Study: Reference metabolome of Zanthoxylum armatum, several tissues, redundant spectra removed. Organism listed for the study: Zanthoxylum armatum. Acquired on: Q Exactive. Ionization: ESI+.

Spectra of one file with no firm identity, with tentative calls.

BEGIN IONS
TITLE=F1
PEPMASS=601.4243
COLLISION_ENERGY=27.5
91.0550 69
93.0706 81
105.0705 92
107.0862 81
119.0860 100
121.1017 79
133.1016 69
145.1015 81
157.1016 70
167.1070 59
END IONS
By mass alone: 157.1016 C12H13+, 145.1015 C11H13+, 133.1016 C10H13+, 121.1017 C9H13+, 119.0860 C9H11+, 107.0862 C8H11+, 105.0705 C8H9+, 93.0706 C7H9+, 91.0550 C7H7+. Possible markers: 91.0550 (benzyl or tropylium). Candidate ion formulas, none certain: C40H57O4+, score 0.26.

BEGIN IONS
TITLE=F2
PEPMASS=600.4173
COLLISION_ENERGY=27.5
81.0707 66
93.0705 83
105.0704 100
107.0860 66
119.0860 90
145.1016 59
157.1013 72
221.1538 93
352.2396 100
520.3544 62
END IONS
By mass alone: 157.1013 C12H13+, 145.1016 C11H13+, 119.0860 C9H11+, 107.0860 C8H11+, 105.0704 C8H9+, 93.0705 C7H9+.

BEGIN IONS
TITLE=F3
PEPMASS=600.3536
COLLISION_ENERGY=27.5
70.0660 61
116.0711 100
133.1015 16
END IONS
By mass alone: 133.1015 C10H13+, 116.0711 C5H10NO2+.

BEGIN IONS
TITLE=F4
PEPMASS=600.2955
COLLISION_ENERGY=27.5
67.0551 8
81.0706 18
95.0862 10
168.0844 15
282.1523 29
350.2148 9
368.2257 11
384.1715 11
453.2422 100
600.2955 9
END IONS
By mass alone: 95.0862 C7H11+, 81.0706 C6H9+. Candidate ion formulas, none certain: C28H46N3O9S+, score 0.21.

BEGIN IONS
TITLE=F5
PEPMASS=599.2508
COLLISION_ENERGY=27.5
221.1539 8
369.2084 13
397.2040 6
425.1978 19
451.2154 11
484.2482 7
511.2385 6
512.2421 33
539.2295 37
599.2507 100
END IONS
Neutral losses: C2H4O2 to 539.2295.

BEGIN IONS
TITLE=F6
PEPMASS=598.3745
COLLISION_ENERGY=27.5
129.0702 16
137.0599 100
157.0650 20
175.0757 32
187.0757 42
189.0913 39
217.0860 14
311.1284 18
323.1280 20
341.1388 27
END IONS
Tentative composition C35H52NO7+. Confidence 0.57.
Peak assignments: 129.0702 C10H9+; 137.0599 C8H9O2+; 157.0650 C11H9O+; 175.0757 C11H11O2+; 187.0757 C12H11O2+; 189.0913 C12H13O2+; 217.0860 C13H13O3+; 311.1284 C19H19O4+; 323.1280 C20H19O4+; 341.1388 C20H21O5+

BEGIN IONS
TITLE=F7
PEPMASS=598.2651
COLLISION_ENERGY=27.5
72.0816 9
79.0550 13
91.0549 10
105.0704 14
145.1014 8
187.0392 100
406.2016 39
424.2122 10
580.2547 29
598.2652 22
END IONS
Tentative composition C32H40NO10+. Confidence 0.78.
Peak assignments: 72.0816 C4H10N+; 79.0550 C6H7+; 91.0549 C7H7+; 105.0704 C8H9+; 145.1014 C11H13+; 187.0392 C11H7O3+; 406.2016 C25H28NO4+ (C7H12O6 lost); 424.2122 C25H30NO5+ (C7H10O5 lost); 580.2547 C32H38NO9+ (H2O lost); 598.2652 C32H40NO10+ precursor

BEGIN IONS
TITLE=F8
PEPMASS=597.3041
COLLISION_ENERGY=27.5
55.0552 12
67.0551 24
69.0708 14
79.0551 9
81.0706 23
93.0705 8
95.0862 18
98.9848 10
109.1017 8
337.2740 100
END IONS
A weak lead: LPI 18:2, C27H49O12P, [M+H]+. Confidence 0.59.
Peak assignments: 55.0552 C4H7+; 67.0551 C5H7+; 69.0708 C5H9+; 79.0551 C6H7+; 81.0706 C6H9+; 93.0705 C7H9+; 95.0862 C7H11+; 98.9848 H4O4P+; 109.1017 C8H13+; 337.2740 C21H37O3+

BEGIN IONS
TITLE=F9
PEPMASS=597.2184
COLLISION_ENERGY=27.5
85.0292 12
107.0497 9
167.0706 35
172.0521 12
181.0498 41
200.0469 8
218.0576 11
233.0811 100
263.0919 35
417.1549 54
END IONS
[M+H]+ of C28H36O14; a weak lead is COc1cc(C(=O)C2COC(c3cc(OC)c(OC4OC(CO)C(O)C(O)C4O)c(OC)c3)C2CO)cc(OC)c1O or something close to it. Likely class: Lignan glycosides. Confidence 0.51.
Peak assignments: 85.0292 C4H5O2+; 107.0497 C7H7O+; 167.0706 C9H11O3+; 172.0521 C11H8O2+•; 181.0498 C9H9O4+; 218.0576 C12H10O4+•; 233.0811 C13H13O4+; 263.0919 C14H15O5+; 417.1549 C22H25O8+ (C6H12O6 lost)

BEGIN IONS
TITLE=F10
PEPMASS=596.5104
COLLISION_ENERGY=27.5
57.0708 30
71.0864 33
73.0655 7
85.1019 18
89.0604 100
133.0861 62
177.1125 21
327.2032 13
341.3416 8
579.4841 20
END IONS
[M+NH4]+ of C32H66O8; a weak lead is CCCCCCCCCCCCCCCCCCOCCOCCOCCOCCOCCOCCOCCO or something close to it. Confidence 0.51.
Chance of each structure for C32H66O8 [M+NH4]+: CCCCCCCCCCCCCCCCCCOCCOCCOCCOCCOCCOCCOCCO: 51%; not listed: 49%
Peak assignments: 57.0708 C4H9+; 71.0864 C5H11+; 73.0655 C4H9O+; 85.1019 C6H13+; 327.2032 C14H31O8+; 579.4841 C32H67O8+ (NH3 lost)

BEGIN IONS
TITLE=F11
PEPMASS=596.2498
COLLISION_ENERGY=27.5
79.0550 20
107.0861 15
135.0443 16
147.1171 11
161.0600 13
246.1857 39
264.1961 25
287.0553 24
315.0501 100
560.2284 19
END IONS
Tentative composition C32H38NO10+. Confidence 0.56.
Peak assignments: 79.0550 C6H7+; 107.0861 C8H11+; 135.0443 C8H7O2+; 147.1171 C11H15+; 161.0600 C10H9O2+; 246.1857 C16H24NO+; 264.1961 C16H26NO2+; 287.0553 C15H11O6+; 315.0501 C16H11O7+; 560.2284 C32H34NO8+ (2 H2O lost)

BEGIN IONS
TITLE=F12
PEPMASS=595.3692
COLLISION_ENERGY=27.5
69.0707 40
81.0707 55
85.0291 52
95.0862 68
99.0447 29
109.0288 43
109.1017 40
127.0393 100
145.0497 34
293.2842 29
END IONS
C29H55O12+; most likely C29H54O12 as [M+H]+. No structure assigned. Confidence 0.79.
Peak assignments: 69.0707 C5H9+; 81.0707 C6H9+; 85.0291 C4H5O2+; 95.0862 C7H11+; 99.0447 C5H7O2+; 109.0288 C6H5O2+; 109.1017 C8H13+; 127.0393 C6H7O3+; 145.0497 C6H9O4+; 293.2842 C20H37O+

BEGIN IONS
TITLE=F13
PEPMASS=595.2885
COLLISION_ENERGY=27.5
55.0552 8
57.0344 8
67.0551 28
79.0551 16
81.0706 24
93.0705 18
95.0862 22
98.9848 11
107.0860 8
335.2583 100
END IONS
Probably LPI 18:3, C27H47O12P, as [M+H]+. Confidence 0.72.
Peak assignments: 55.0552 C4H7+; 57.0344 C3H5O+; 67.0551 C5H7+; 79.0551 C6H7+; 81.0706 C6H9+; 93.0705 C7H9+; 95.0862 C7H11+; 98.9848 H4O4P+; 107.0860 C8H11+; 335.2583 C21H35O3+

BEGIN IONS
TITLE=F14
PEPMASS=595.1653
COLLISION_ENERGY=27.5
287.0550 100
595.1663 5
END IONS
[M]+ of C27H31O15; a weak lead is Cyanidin-3-O-rutinoside, CC1OC(OCC2OC(Oc3cc4c(O)cc(O)cc4[o+]c3-c3ccc(O)c(O)c3)C(O)C(O)C2O)C(O)C(O)C1O or something close to it. Confidence 0.62.
Chance of each structure: Cyanidin-3-O-rutinoside, CC1OC(OCC2OC(Oc3cc4c(O)cc(O)cc4[o+]c3-c3ccc(O)c(O)c3)C(O)C(O)C2O)C(O)C(O)C1O as [M]+: 48%; kaempferol-3-O-rutinoside, CC1OC(OCC2OC(Oc3c(-c4ccc(O)cc4)oc4cc(O)cc(O)c4c3=O)C(O)C(O)C2O)C(O)C(O)C1O as [M+H]+: 4%; Cyanidin-3-O-rutinoside, CC1OC(OCC2OC(Oc3cc4c(O)cc(O)cc4[o+]c3-c3ccc(O)c([O-])c3)C(O)C(O)C2O)C(O)C(O)C1O as [M+H]+: 4%; CC1OC(OC2C(CO)OC(Oc3cc4c(O)cc(O)cc4[o+]c3-c3ccc(O)c(O)c3)C(O)C2O)C(O)C(O)C1O as [M]+: 4%; not listed: 40%
Peak assignments: 287.0550 C15H11O6+; 595.1663 C27H31O15+ precursor

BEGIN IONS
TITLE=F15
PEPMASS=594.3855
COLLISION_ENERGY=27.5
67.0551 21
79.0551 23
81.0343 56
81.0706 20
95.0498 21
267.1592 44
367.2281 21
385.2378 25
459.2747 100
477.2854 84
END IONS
By mass alone: 95.0498 C6H7O+, 81.0706 C6H9+.

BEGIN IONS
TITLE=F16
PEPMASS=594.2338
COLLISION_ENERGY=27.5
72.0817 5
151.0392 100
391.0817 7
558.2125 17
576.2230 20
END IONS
Neutral losses: H2O to 576.2230, 2 H2O to 558.2125.

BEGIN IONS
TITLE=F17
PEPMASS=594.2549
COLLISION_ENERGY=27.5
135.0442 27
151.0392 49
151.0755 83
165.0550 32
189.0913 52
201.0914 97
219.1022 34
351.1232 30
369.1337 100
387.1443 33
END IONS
Tentative composition C29H40NO12+. Confidence 0.75.
Peak assignments: 135.0442 C8H7O2+; 151.0392 C8H7O3+; 151.0755 C9H11O2+; 165.0550 C9H9O3+; 189.0913 C12H13O2+; 201.0914 C13H13O2+; 219.1022 C13H15O3+; 369.1337 C21H21O6+; 387.1443 C21H23O7+

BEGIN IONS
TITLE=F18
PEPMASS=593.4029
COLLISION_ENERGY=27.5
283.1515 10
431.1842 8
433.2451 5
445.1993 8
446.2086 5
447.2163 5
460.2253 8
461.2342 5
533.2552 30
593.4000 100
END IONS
Unassigned.

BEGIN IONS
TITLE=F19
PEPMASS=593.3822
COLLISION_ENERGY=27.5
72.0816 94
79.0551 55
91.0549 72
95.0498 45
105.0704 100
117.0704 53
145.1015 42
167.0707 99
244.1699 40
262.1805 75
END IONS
By mass alone: 145.1015 C11H13+, 117.0704 C9H9+, 105.0704 C8H9+, 95.0498 C6H7O+, 91.0549 C7H7+. Possible markers: 91.0549 (benzyl or tropylium).

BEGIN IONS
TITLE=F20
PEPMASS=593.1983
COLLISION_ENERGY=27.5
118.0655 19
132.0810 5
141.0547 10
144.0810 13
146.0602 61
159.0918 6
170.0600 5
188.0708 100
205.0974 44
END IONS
Candidate ion formulas, none certain: C27H33N2O13+, score 0.70. Under C27H33N2O13+: fragment formulas: 205.0974 C11H13N2O2+, 188.0708 C11H10NO2+, 170.0600 C11H8NO+, 159.0918 C10H11N2+, 146.0602 C9H8NO+, 144.0810 C10H10N+, 141.0547 C7H9O3+, 132.0810 C9H10N+, 118.0655 C8H8N+.

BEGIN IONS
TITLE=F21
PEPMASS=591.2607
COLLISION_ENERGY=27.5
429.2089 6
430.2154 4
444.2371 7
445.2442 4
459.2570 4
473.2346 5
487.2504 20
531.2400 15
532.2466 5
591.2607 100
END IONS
Tentative composition C35H35N4O5+. Confidence 0.56.
Chance of each structure for C35H34N4O5 [M+H]+: C=CC1=C(C)C2=NC1=CC1=NC(=Cc3[nH]c(c(=C(O)CC(=O)OC)c3C)=CC3=NC(=C2)C(C)=C3CCC(=O)O)C(C=C)=C1C: 7%; C=Cc1c(C)c2cc3nc(c4c5nc(cc6[nH]c(cc1[nH]2)c(C)c6CC)C(C)=C5C(=O)OC(=O)C4)C1(CC1CC(=O)O)C3C: 5%; not listed: 88%
Peak assignments: 429.2089 C29H25N4+ (C6H10O5 lost); 531.2400 C33H31N4O3+ (C2H4O2 lost); 532.2466 C33H32N4O3+•; 591.2607 C35H35N4O5+ precursor

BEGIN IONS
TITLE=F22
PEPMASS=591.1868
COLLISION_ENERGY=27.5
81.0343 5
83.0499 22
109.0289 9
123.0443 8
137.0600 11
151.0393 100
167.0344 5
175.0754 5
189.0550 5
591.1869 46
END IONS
By mass alone: 123.0443 C7H7O2+, 109.0289 C6H5O2+, 83.0499 C5H7O+.

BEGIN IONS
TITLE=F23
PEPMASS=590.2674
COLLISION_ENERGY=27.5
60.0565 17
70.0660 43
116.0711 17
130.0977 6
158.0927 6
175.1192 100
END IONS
By mass alone: 158.0927 C6H12N3O2+, 130.0977 C5H12N3O+, 116.0711 C5H10NO2+.

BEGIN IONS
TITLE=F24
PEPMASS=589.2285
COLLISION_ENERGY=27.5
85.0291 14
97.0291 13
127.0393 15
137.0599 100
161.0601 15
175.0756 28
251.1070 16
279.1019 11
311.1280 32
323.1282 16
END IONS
Tentative composition C30H37O12+. Confidence 0.83.
Peak assignments: 85.0291 C4H5O2+; 97.0291 C5H5O2+; 127.0393 C6H7O3+; 137.0599 C8H9O2+; 161.0601 C10H9O2+; 175.0756 C11H11O2+; 251.1070 C17H15O2+; 279.1019 C18H15O3+; 311.1280 C19H19O4+; 323.1282 C20H19O4+

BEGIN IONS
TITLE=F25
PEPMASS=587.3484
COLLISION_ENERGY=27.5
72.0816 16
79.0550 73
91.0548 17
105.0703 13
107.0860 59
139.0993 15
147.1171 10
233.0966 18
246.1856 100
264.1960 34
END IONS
Tentative composition C36H47N2O5+. Confidence 0.80.
Peak assignments: 72.0816 C4H10N+; 79.0550 C6H7+; 91.0548 C7H7+; 105.0703 C8H9+; 107.0860 C8H11+; 147.1171 C11H15+; 233.0966 C17H13O+; 246.1856 C16H24NO+; 264.1960 C16H26NO2+

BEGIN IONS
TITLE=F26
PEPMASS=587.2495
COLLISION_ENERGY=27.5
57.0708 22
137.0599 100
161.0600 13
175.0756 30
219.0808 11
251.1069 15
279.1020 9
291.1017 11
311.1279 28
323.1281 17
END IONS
Tentative composition C31H39O11+. Confidence 0.89.
Peak assignments: 57.0708 C4H9+; 137.0599 C8H9O2+; 161.0600 C10H9O2+; 175.0756 C11H11O2+; 219.0808 C16H11O+; 251.1069 C17H15O2+; 279.1020 C18H15O3+; 291.1017 C19H15O3+; 311.1279 C19H19O4+; 323.1281 C20H19O4+

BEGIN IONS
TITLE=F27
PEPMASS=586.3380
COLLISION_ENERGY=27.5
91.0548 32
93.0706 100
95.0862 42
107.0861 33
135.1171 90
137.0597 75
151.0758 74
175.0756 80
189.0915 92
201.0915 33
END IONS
Tentative composition C33H48NO8+. Confidence 0.59.
Peak assignments: 91.0548 C7H7+; 93.0706 C7H9+; 95.0862 C7H11+; 107.0861 C8H11+; 135.1171 C10H15+; 137.0597 C8H9O2+; 151.0758 C9H11O2+; 175.0756 C11H11O2+; 189.0915 C12H13O2+; 201.0915 C13H13O2+

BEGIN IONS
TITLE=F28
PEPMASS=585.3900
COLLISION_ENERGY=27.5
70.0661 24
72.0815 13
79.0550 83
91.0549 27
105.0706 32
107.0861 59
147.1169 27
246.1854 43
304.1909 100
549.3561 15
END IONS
Tentative composition C34H53N2O6+. Confidence 0.89.
Peak assignments: 70.0661 C4H8N+; 72.0815 C4H10N+; 79.0550 C6H7+; 91.0549 C7H7+; 105.0706 C8H9+; 107.0861 C8H11+; 147.1169 C11H15+; 246.1854 C16H24NO+; 304.1909 C18H26NO3+

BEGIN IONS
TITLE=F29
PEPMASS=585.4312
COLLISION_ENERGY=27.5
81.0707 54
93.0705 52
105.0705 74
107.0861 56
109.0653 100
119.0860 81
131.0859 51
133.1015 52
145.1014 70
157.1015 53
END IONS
[M+H]+ of C40H56O3; best candidate, uncertain: Antheraxanthin, CC(C=CC=C(C)C=CC1=C(C)CC(O)CC1(C)C)=CC=CC=C(C)C=CC=C(C)C=CC12OC1(C)CC(O)CC2(C)C. Likely class: Prenol lipids. Confidence 0.50.
Chance of each structure for C40H56O3 [M+H]+: Antheraxanthin, CC(C=CC=C(C)C=CC1=C(C)CC(O)CC1(C)C)=CC=CC=C(C)C=CC=C(C)C=CC12OC1(C)CC(O)CC2(C)C: 50%; Flavoxanthin, CC(C=CC=C(C)C=CC1C(C)=CC(O)CC1(C)C)=CC=CC=C(C)C=CC=C(C)C1C=C2C(C)(C)CC(O)CC2(C)O1: 14%; CC(C=CC=C(C)C=CC1C(C)=CC(O)CC1(C)C)=CC=CC=C(C)C=CC=C(C)C=CC1(O)C(C)=CC(O)CC1(C)C: 7%; not listed: 29%
Peak assignments: 81.0707 C6H9+; 93.0705 C7H9+; 105.0705 C8H9+; 107.0861 C8H11+; 109.0653 C7H9O+; 119.0860 C9H11+; 131.0859 C10H11+; 133.1015 C10H13+; 145.1014 C11H13+; 157.1015 C12H13+

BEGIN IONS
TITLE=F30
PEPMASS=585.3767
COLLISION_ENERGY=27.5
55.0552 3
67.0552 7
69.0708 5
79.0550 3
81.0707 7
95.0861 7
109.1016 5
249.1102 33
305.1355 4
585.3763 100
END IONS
C33H54NaO7+; most likely C33H54O7 as [M+Na]+. No structure assigned. Confidence 0.78.
Peak assignments: 55.0552 C4H7+; 67.0552 C5H7+; 69.0708 C5H9+; 79.0550 C6H7+; 81.0707 C6H9+; 95.0861 C7H11+; 109.1016 C8H13+; 249.1102 C12H18NaO4+; 585.3763 C33H54NaO7+ precursor
